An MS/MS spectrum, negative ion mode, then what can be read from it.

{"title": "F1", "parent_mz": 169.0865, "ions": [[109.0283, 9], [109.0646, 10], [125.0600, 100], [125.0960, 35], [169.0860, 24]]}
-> Tentative composition C9H13O3-. Another ion of the same compound would help confirm this. The spectrum may be mixed. Elutes at 30 s. CE 57.

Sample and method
MS platform: Thermo Q Exactive HF hybrid Orbitrap
Study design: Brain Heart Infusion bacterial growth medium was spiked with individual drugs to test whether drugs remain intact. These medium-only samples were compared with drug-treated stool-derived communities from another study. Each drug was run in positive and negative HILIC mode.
Run type: blank
Dataset: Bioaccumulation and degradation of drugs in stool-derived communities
